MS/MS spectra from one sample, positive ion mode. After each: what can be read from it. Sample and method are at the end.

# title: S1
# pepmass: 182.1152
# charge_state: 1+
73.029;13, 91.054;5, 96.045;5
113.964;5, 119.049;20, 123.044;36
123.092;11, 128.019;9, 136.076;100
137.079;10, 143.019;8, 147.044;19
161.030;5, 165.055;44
Tentative composition C8H17NNaO2+. Some main peaks are unassigned, so the spectrum may be mixed. RT = 0.3 min

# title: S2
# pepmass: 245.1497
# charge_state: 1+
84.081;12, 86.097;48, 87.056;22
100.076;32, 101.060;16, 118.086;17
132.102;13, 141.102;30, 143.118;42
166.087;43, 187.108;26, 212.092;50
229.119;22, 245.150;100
Ion formula C11H21N2O4+; adduct and structure open. Class: Carboxylic acids and derivatives. (p = 0.99). RT = 0.6 min.
Fragment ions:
  84.081: C5H10N+ (loss of C6H11NO4)
  86.097: C5H12N+ (loss of C6H9NO4)
  87.056: C3H7N2O+ (loss of C8H14O3)
  100.076: C5H10NO+ (loss of C6H11NO3)
  101.060: C5H9O2+ (loss of C6H12N2O2)
  118.086: C5H12NO2+ (loss of C6H9NO2)
  132.102: C6H14NO2+ (loss of C5H7NO2)
  141.102: C7H13N2O+ (loss of C4H8O3)
  143.118: C7H15N2O+ (loss of C4H6O3)
  166.087: C9H12NO2+ (loss of C2H9NO2)
  187.108: C8H15N2O3+ (loss of C3H6O)
  229.119: C10H17N2O4+ (loss of CH4)
  245.150: precursor

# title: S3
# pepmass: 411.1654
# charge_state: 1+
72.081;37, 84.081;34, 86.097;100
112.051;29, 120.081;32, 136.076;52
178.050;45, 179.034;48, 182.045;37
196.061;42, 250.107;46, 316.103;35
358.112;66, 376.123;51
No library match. No formula scored well. Fragments with one fitting formula: 120.081 C8H10N+, 86.097 C5H12N+, 84.081 C5H10N+, 72.081 C4H10N+. Commonly read as 120.081 (phenylalanine immonium), 86.097 (leucine or isoleucine immonium), 84.081 (lysine or pipecolate immonium), though other structures fit. RT = 1.0 min

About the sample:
Organism: Mus musculus
Instrument: Q Exactive
Method: C18 UHPLC, Q Exactive, positive mode
Material: feces
Strain: C57BL/6N
Study: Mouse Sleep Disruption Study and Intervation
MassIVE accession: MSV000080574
